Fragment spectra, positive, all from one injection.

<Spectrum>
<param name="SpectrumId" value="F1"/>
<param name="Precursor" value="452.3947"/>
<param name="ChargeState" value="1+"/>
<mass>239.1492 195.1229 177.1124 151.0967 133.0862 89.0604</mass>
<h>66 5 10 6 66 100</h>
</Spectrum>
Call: [M+NH4]+ of C24H50O6; probably CCCCCCCCCCCCCCOCCOCCOCCOCCOCCO or a near isomer. (p = 0.75). RT 467 s.
Annotated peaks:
- 151.0967 C6H15O4+
- 195.1229 C8H19O5+
- 239.1492 C10H23O6+
Possible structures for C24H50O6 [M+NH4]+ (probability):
- CCCCCCCCCCCCCCOCCOCCOCCOCCOCCO (0.75)
- none of these (0.25)

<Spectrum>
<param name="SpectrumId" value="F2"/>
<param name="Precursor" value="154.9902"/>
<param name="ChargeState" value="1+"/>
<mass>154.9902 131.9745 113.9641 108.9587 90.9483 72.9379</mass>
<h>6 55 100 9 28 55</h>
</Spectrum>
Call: Likely inorganic or metal-containing ion. (p = 0.80). RT 468 s.

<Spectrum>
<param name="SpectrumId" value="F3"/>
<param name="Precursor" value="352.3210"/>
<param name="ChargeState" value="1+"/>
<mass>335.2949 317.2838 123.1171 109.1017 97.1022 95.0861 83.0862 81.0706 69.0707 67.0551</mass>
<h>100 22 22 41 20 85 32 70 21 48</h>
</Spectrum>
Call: A weak lead: FA 22:3, C22H38O2, [M+NH4]+. (p = 0.50). RT 468 s.
Annotated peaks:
- 67.0551 C5H7+
- 69.0707 C5H9+
- 81.0706 C6H9+
- 83.0862 C6H11+
- 95.0861 C7H11+
- 97.1022 C7H13+
- 109.1017 C8H13+
- 335.2949 C22H39O2+ loss of NH3

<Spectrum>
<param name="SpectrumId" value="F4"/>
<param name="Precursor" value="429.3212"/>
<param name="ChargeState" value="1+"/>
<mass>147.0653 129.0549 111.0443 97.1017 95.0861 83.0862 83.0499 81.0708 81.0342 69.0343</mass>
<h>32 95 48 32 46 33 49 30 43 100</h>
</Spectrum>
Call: [M+H]+ of C24H44O6; a weak lead is Sorbitan monooleate, CCCCCCCCC=CCCCCCCCC(=O)OCC(O)C1OCC(O)C1O or something close to it. (p = 0.53). RT 468 s.
Annotated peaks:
- 69.0343 C4H5O+
- 81.0342 C5H5O+
- 81.0708 C6H9+
- 83.0499 C5H7O+
- 83.0862 C6H11+
- 95.0861 C7H11+
- 97.1017 C7H13+
- 111.0443 C6H7O2+
- 129.0549 C6H9O3+
- 147.0653 C6H11O4+
Possible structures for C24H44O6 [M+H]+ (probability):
- Sorbitan monooleate, CCCCCCCCC=CCCCCCCCC(=O)OCC(O)C1OCC(O)C1O (0.53)
- CCCCCCCCC=CCCCCCCCC(=O)OC(CO)C1OCC(O)C1O (0.05)
- none of these (0.42)

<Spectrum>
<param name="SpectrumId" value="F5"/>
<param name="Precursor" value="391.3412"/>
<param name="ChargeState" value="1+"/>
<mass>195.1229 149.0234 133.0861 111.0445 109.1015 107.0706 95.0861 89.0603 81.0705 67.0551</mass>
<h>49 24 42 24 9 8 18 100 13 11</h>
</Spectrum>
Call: Likely formula C22H46O5 ([M+H]+, ion C22H47O5+). (p = 0.81). RT 469 s.
Annotated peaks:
- 67.0551 C5H7+
- 81.0705 C6H9+
- 95.0861 C7H11+
- 107.0706 C4H11O3+
- 109.1015 C8H13+
- 111.0445 C6H7O2+
- 195.1229 C8H19O5+
Possible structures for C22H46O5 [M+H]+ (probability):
- 2-[2-[2-(2-tetradecoxyethoxy)ethoxy]ethoxy]ethanol, CCCCCCCCCCCCCCOCCOCCOCCOCCO (0.49)
- none of these (0.51)

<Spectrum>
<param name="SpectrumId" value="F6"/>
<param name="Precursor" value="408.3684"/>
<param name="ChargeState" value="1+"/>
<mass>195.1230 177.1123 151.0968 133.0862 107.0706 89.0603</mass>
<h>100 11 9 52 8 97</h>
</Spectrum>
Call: [M+NH4]+ of C22H46O5; a weak lead is 2-[2-[2-(2-tetradecoxyethoxy)ethoxy]ethoxy]ethanol, CCCCCCCCCCCCCCOCCOCCOCCOCCO or something close to it. (p = 0.65). RT 470 s.
Annotated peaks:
- 107.0706 C4H11O3+
- 151.0968 C6H15O4+
- 195.1230 C8H19O5+
Possible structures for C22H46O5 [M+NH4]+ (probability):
- 2-[2-[2-(2-tetradecoxyethoxy)ethoxy]ethoxy]ethanol, CCCCCCCCCCCCCCOCCOCCOCCOCCO (0.65)
- none of these (0.35)

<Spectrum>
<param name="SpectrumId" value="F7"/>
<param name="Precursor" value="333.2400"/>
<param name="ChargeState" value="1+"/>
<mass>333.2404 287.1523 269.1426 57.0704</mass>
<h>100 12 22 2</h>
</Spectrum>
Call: The ion is C19H34NaO3+. This ion alone may not settle the call. RT 470 s.

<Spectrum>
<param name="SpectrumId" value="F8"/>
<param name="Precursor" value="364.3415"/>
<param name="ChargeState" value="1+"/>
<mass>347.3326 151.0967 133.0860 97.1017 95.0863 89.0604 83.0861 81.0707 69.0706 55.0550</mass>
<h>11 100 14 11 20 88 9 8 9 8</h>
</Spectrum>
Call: Ion formula probably C20H46NO4+. (p = 0.72). RT 471 s.
Annotated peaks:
- 55.0550 C4H7+
- 69.0706 C5H9+
- 81.0707 C6H9+
- 83.0861 C6H11+
- 95.0863 C7H11+
- 97.1017 C7H13+
- 151.0967 C6H15O4+
Possible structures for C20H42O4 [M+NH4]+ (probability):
- 2-[2-(2-tetradecoxyethoxy)ethoxy]ethanol, CCCCCCCCCCCCCCOCCOCCOCCO (0.44)
- 2-[2-(2-tetradecan-2-yloxyethoxy)ethoxy]ethanol, CCCCCCCCCCCCC(C)OCCOCCOCCO (0.06)
- none of these (0.50)

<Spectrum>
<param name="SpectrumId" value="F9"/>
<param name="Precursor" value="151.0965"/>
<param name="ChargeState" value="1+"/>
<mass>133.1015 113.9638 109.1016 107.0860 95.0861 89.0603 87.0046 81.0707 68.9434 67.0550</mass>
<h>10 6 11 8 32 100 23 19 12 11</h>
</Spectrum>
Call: Tentatively Triethylene glycol, OCCOCCOCCO (C6H14O4, [M+H]+). (p = 0.68). RT 472 s.
Annotated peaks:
- 67.0550 C5H7+ loss of CH8O4
- 89.0603 C4H9O2+ loss of C2H6O2
Possible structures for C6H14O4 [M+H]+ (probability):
- Triethylene glycol, OCCOCCOCCO (0.68)
- none of these (0.32)

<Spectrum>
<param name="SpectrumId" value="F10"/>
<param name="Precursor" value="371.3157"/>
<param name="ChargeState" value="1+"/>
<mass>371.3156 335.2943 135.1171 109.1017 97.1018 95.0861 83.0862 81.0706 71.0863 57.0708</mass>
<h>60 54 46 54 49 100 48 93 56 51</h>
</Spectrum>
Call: [M+H]+ of C22H42O4; probably Docosanedioate, O=C(O)CCCCCCCCCCCCCCCCCCCCC(=O)O or a near isomer. (p = 0.70). RT 474 s.
Annotated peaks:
- 57.0708 C4H9+
- 71.0863 C5H11+
- 81.0706 C6H9+
- 83.0862 C6H11+
- 95.0861 C7H11+
- 97.1018 C7H13+
- 109.1017 C8H13+
- 135.1171 C10H15+
- 371.3156 precursor
Possible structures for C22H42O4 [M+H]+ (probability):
- Docosanedioate, O=C(O)CCCCCCCCCCCCCCCCCCCCC(=O)O (0.70)
- none of these (0.30)

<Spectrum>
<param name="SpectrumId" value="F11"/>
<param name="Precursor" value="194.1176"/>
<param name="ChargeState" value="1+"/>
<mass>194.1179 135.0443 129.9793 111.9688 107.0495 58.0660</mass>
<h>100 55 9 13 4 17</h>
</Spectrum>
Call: Tentatively (4-carboxyphenyl)methyl-trimethylazanium, C[N+](C)(C)Cc1ccc(C(=O)O)cc1 (C11H16NO2, [M]+). (p = 0.57). RT 480 s.
Annotated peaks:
- 58.0660 C3H8N+
- 107.0495 C7H7O+ loss of C4H9NO
- 135.0443 C8H7O2+ loss of C3H9N
- 194.1179 precursor
Possible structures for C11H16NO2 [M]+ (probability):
- (4-carboxyphenyl)methyl-trimethylazanium, C[N+](C)(C)Cc1ccc(C(=O)O)cc1 (0.57)
- (3-carboxyphenyl)methyl-trimethylazanium, C[N+](C)(C)Cc1cccc(C(=O)O)c1 (0.06)
- none of these (0.37)

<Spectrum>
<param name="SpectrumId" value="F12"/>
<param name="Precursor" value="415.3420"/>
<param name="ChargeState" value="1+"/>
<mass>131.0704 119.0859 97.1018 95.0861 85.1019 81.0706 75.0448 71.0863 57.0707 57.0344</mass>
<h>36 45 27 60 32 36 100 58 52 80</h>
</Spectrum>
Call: Likely formula C24H46O5 ([M+H]+, ion C24H47O5+). (p = 0.81). RT 482 s.
Annotated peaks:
- 57.0344 C3H5O+
- 57.0707 C4H9+
- 71.0863 C5H11+
- 75.0448 C3H7O2+
- 81.0706 C6H9+
- 85.1019 C6H13+
- 95.0861 C7H11+
- 97.1018 C7H13+
- 119.0859 C9H11+
- 131.0704 C6H11O3+
Possible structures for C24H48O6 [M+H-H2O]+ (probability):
- 3-(2,3-Dihydroxypropoxy)-2-hydroxypropyl stearate, CCCCCCCCCCCCCCCCCC(=O)OCC(O)COCC(O)CO (0.11)
- [2-(2,3-dihydroxypropoxy)-3-hydroxypropyl] octadecanoate, CCCCCCCCCCCCCCCCCC(=O)OCC(CO)OCC(O)CO (0.03)
- none of these (0.86)

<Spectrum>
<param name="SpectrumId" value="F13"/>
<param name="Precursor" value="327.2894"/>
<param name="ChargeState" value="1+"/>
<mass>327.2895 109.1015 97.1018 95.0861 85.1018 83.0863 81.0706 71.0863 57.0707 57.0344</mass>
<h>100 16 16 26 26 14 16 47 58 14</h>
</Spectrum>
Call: A weak lead: MG 17:0, C20H40O4, [M+H-H2O]+. (p = 0.67). RT 486 s.
Annotated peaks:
- 57.0344 C3H5O+
- 57.0707 C4H9+
- 71.0863 C5H11+
- 81.0706 C6H9+
- 83.0863 C6H11+
- 85.1018 C6H13+
- 95.0861 C7H11+
- 97.1018 C7H13+
- 109.1015 C8H13+
- 327.2895 precursor

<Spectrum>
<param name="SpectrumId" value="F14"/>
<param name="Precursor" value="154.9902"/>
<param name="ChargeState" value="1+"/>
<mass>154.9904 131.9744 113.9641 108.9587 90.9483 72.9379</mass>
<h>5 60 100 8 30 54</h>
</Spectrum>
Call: Likely inorganic or metal-containing ion. (p = 0.80). RT 488 s.

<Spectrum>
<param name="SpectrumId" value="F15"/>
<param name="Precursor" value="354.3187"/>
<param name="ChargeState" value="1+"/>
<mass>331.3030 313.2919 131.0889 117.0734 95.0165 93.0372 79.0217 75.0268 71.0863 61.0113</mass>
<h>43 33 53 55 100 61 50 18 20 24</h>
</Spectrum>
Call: By mass alone: 71.0863 C5H11+. No formula scored well. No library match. RT 488 s.

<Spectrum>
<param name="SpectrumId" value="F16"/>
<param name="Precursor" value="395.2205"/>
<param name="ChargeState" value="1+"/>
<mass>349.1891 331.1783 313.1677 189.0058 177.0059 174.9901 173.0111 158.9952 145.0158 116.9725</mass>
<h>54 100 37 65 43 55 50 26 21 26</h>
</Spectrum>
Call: No formula scored well. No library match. RT 493 s.

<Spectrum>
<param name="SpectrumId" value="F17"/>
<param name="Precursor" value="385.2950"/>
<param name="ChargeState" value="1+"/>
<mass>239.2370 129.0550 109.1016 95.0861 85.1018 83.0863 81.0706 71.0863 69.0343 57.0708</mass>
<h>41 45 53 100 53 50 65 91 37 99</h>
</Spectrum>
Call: The ion is C22H41O5+. (p = 1.00). RT 494 s.
Annotated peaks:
- 57.0708 C4H9+
- 69.0343 C4H5O+
- 71.0863 C5H11+
- 81.0706 C6H9+
- 83.0863 C6H11+
- 85.1018 C6H13+
- 95.0861 C7H11+
- 109.1016 C8H13+
- 129.0550 C6H9O3+
Possible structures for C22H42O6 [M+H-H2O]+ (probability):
- Span 40, CCCCCCCCCCCCCCCC(=O)OCC(O)C1OCC(O)C1O (0.30)
- none of these (0.70)

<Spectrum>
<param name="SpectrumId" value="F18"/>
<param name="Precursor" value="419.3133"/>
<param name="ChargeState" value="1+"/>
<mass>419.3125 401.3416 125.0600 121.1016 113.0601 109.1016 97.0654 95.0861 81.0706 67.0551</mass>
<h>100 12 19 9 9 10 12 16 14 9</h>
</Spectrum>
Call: Likely formula C24H44O4 ([M+Na]+, ion C24H44NaO4+). A better scan would help confirm this. (p = 0.83). RT 494 s.
Annotated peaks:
- 67.0551 C5H7+
- 81.0706 C6H9+
- 95.0861 C7H11+
- 97.0654 C6H9O+
- 109.1016 C8H13+
- 113.0601 C6H9O2+
- 125.0600 C7H9O2+
- 419.3125 precursor

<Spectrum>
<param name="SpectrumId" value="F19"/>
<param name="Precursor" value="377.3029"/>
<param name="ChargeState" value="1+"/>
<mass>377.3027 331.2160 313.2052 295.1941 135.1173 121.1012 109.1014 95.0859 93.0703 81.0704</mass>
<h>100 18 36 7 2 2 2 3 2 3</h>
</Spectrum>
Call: By mass alone: 135.1173 C10H15+, 109.1014 C8H13+, 95.0859 C7H11+, 93.0703 C7H9+, 81.0704 C6H9+. No formula scored well. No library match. RT 496 s.

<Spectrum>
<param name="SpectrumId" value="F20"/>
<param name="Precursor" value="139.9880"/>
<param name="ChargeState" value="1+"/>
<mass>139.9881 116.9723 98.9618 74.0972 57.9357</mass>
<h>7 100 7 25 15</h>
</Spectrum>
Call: Likely inorganic or metal-containing ion. (p = 0.80). RT 498 s.

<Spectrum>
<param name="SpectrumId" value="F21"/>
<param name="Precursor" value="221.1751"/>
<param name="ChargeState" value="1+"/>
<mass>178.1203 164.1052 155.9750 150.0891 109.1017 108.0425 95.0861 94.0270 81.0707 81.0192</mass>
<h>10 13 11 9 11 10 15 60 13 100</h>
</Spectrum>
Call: No formula scored well. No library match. RT 499 s.

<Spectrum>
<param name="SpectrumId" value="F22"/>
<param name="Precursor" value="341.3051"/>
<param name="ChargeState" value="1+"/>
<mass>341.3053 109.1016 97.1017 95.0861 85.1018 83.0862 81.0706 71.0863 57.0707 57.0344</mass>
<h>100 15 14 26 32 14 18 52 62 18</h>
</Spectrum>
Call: Probably MG 18:0, C21H42O4, as [M+H-H2O]+. (p = 0.81). RT 500 s.
Annotated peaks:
- 57.0344 C3H5O+
- 57.0707 C4H9+
- 71.0863 C5H11+
- 81.0706 C6H9+
- 83.0862 C6H11+
- 85.1018 C6H13+
- 95.0861 C7H11+
- 97.1017 C7H13+
- 109.1016 C8H13+
- 341.3053 precursor

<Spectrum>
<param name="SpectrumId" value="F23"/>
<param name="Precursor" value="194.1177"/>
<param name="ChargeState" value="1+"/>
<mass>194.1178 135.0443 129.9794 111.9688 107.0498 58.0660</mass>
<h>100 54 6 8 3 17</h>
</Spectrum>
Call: Tentatively (4-carboxyphenyl)methyl-trimethylazanium, C[N+](C)(C)Cc1ccc(C(=O)O)cc1 (C11H16NO2, [M]+). (p = 0.58). RT 500 s.
Annotated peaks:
- 58.0660 C3H8N+
- 107.0498 C7H7O+ loss of C4H9NO
- 135.0443 C8H7O2+ loss of C3H9N
- 194.1178 precursor
Possible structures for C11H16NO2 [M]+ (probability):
- (4-carboxyphenyl)methyl-trimethylazanium, C[N+](C)(C)Cc1ccc(C(=O)O)cc1 (0.58)
- (3-carboxyphenyl)methyl-trimethylazanium, C[N+](C)(C)Cc1cccc(C(=O)O)c1 (0.06)
- none of these (0.36)

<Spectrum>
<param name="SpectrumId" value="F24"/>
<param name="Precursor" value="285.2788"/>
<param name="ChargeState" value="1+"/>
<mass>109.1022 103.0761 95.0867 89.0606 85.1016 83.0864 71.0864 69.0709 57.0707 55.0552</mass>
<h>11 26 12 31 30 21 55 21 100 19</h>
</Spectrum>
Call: [M+H]+ of C18H36O2; a weak lead is stearic acid, CCCCCCCCCCCCCCCCCC(=O)O or something close to it. (p = 0.51). RT 506 s.
Annotated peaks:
- 55.0552 C4H7+
- 57.0707 C4H9+
- 69.0709 C5H9+
- 71.0864 C5H11+
- 83.0864 C6H11+
- 85.1016 C6H13+
- 95.0867 C7H11+
- 103.0761 C5H11O2+
- 109.1022 C8H13+
Possible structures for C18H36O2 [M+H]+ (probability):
- stearic acid, CCCCCCCCCCCCCCCCCC(=O)O (0.51)
- ethyl hexadecanoate, CCCCCCCCCCCCCCCC(=O)OCC (0.06)
- none of these (0.43)

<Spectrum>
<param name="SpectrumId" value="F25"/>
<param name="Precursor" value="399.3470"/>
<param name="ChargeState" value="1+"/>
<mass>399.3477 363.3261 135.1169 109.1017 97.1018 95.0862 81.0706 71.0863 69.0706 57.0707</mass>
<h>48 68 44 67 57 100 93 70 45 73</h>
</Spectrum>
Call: [M+H]+ of C24H46O4; a weak lead is Tetracosanedioic acid, O=C(O)CCCCCCCCCCCCCCCCCCCCCCC(=O)O or something close to it. (p = 0.50). RT 506 s.
Annotated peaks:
- 57.0707 C4H9+
- 69.0706 C5H9+
- 71.0863 C5H11+
- 81.0706 C6H9+
- 95.0862 C7H11+
- 97.1018 C7H13+
- 109.1017 C8H13+
- 135.1169 C10H15+
- 363.3261 C24H43O2+ loss of 2 H2O
- 399.3477 precursor
Possible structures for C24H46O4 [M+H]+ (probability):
- Tetracosanedioic acid, O=C(O)CCCCCCCCCCCCCCCCCCCCCCC(=O)O (0.50)
- none of these (0.50)

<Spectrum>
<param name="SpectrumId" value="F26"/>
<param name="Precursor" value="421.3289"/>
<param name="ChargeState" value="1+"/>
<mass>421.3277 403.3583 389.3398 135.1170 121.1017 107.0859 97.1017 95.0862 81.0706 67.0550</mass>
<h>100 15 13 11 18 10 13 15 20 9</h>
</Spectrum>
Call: By mass alone: 135.1170 C10H15+, 107.0859 C8H11+, 97.1017 C7H13+, 95.0862 C7H11+, 81.0706 C6H9+, 67.0550 C5H7+. Candidate ion formulas, none certain: C24H46NaO4+ (score 0.09, explains 75%). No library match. RT 508 s.

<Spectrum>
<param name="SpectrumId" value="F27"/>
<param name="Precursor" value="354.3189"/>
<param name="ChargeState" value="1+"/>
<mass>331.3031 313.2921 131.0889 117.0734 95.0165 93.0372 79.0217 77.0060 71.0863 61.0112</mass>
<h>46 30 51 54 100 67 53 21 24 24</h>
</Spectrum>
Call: By mass alone: 71.0863 C5H11+. No formula scored well. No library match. RT 509 s.

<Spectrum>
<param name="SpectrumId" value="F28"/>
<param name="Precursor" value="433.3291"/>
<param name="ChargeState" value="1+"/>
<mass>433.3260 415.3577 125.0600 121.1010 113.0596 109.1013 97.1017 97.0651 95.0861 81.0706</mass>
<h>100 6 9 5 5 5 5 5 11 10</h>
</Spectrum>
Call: By mass alone: 125.0600 C7H9O2+, 109.1013 C8H13+, 97.1017 C7H13+, 97.0651 C6H9O+, 95.0861 C7H11+, 81.0706 C6H9+. No formula scored well. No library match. RT 510 s.

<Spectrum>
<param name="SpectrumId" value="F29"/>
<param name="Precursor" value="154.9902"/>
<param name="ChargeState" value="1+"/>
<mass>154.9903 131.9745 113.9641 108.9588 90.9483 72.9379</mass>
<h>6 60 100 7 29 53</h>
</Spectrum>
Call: Likely inorganic or metal-containing ion. (p = 0.80). RT 510 s.

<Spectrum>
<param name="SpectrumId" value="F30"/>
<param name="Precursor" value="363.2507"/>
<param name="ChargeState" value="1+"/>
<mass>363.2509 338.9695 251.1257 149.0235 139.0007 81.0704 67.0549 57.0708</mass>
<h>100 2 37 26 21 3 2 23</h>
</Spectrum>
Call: Tentatively Bis(2-ethylhexyl), CCCCC(CC)COC(=O)C=CC(=O)OCC(CC)CCCC (C20H36O4, [M+Na]+). (p = 0.68). RT 518 s.
Annotated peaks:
- 57.0708 C4H9+
- 67.0549 C5H7+
- 81.0704 C6H9+
- 139.0007 C4H4NaO4+
- 251.1257 C12H20NaO4+
- 363.2509 precursor
Possible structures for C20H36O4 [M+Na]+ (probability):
- Bis(2-ethylhexyl), CCCCC(CC)COC(=O)C=CC(=O)OCC(CC)CCCC (0.68)
- 2-Butenedioic acid (2Z)-, dioctyl ester, CCCCCCCCOC(=O)C=CC(=O)OCCCCCCCC (0.11)
- bis(6-methylheptyl) (Z)-but-2-enedioate, CC(C)CCCCCOC(=O)C=CC(=O)OCCCCCC(C)C (0.08)
- none of these (0.13)

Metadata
Species: Homo sapiens
MS platform: Q Exactive
Sample: extract: methanol-water (4:1); method: C18 reverse phase, positive mode, Q Exactive; clinical group: healthy; material: cerebrospinal fluid
Project: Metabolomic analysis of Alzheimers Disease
Keywords: Alzheimer's, Plasma, CSF
